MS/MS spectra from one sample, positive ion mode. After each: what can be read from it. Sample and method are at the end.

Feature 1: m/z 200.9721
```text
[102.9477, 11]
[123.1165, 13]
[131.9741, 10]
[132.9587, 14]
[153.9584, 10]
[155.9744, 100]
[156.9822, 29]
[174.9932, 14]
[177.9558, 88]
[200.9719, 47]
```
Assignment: Likely inorganic or metal-containing ion. RT 0.5 min.

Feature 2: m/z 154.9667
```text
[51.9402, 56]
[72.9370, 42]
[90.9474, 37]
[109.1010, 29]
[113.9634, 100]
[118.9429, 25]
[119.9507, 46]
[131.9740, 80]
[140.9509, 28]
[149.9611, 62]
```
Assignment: Likely inorganic or metal-containing ion. RT 0.5 min.

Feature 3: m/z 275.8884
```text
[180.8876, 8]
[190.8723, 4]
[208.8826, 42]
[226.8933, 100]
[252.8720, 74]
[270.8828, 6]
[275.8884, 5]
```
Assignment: Likely inorganic or metal-containing ion. RT 0.4 min.

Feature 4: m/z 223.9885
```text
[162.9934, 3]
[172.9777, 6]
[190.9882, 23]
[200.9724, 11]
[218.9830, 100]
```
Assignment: Likely metal adduct ion. RT 0.6 min.

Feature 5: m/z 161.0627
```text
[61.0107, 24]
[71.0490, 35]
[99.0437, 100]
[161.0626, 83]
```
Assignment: Ion formula probably C7H13O2S+. RT 0.7 min.
Candidates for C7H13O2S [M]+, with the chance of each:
[(E)-4-methoxy-4-oxobut-2-enyl]-dimethylsulfanium, COC(=O)C=CC[S+](C)C: 0.10
C=C(C[S+](C)C)C(=O)OC (in silico): 0.05
CC(=O)C(=O)CC[S+](C)C (in silico): 0.04
none of these: 0.81
Peak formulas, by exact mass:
161.0626 = C7H13O2S+ (precursor)
99.0437 = C5H7O2+ (loss of C2H6S)
71.0490 = C4H7O+ (loss of C3H6OS)
61.0107 = C2H5S+

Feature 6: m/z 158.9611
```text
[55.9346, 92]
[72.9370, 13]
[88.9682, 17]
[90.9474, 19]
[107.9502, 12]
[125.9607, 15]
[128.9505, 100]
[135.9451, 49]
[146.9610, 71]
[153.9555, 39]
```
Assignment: Likely inorganic or metal-containing ion. RT 0.5 min.

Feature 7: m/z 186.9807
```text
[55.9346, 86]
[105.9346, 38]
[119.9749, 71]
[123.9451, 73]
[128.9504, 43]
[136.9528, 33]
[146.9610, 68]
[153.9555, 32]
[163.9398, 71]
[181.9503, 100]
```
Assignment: Likely inorganic or metal-containing ion. RT 0.5 min.

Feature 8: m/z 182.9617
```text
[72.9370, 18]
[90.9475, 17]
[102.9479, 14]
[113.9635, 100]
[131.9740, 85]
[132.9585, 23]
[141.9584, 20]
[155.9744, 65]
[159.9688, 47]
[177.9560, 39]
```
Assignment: Likely inorganic or metal-containing ion. RT 0.4 min.

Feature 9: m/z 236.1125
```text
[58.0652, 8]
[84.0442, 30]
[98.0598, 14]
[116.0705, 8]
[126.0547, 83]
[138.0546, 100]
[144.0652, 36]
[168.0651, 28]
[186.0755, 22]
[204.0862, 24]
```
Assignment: [M+H]+ of C9H17NO6; probably Methyl 2-acetamido-2-deoxy-glucopyranoside, COC1OC(CO)C(O)C(O)C1NC(C)=O or a near isomer. Likely class: Organooxygen compounds. RT 0.7 min.
Peak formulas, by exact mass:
204.0862 = C8H14NO5+ (loss of CH4O)
186.0755 = C8H12NO4+ (loss of CH6O2)
168.0651 = C8H10NO3+ (loss of CH8O3)
144.0652 = C6H10NO3+ (loss of C3H8O3)
138.0546 = C7H8NO2+ (loss of C2H10O4)
126.0547 = C6H8NO2+
116.0705 = C5H10NO2+
98.0598 = C5H8NO+
84.0442 = C4H6NO+
58.0652 = C3H8N+

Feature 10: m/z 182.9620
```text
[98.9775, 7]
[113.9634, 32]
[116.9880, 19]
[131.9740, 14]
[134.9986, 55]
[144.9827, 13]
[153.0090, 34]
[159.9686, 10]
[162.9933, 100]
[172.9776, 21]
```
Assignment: Likely inorganic or metal-containing ion. A better scan would help confirm this. RT 0.6 min.

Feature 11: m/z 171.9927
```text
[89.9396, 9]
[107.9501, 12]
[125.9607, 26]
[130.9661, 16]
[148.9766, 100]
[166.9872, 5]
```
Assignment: Likely inorganic or metal-containing ion. RT 0.5 min.

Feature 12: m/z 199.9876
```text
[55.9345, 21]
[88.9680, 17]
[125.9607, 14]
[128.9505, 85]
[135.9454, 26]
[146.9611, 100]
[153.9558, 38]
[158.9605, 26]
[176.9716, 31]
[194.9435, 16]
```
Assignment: Likely inorganic or metal-containing ion. RT 0.4 min.

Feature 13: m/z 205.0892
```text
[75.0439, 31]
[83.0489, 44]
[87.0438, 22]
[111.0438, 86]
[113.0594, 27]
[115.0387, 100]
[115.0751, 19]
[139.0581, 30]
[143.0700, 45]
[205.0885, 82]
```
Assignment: Tentatively N-acetylglucosamine, CC(=O)NC1C(O)OC(CO)C(O)C1O or a related isomer (C8H15NO6, [M+H-H2O]+). Likely class: Organooxygen compounds. What was isolated is the M+1 isotope of that ion. RT 0.7 min.

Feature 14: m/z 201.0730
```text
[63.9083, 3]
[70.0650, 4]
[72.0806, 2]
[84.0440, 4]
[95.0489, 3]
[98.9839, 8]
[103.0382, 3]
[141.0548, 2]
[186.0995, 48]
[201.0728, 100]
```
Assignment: Ion formula probably C7H14NaO5+. This spectrum alone may not be enough to confirm it. RT 0.7 min.

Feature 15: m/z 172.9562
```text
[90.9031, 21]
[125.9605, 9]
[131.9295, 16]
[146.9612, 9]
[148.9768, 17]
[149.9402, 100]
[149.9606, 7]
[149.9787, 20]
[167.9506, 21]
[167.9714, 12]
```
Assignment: Likely inorganic or metal-containing ion. RT 0.4 min.

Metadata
Source given for the study: environmental samples
Method: laboratory 16
Extract: PPL solid-phase extraction
Material: algae extract 5% in marine DOM
Data set: DOM LC-MS/MS Interlab Comparison 2020 COMPILED Dataset
Tags: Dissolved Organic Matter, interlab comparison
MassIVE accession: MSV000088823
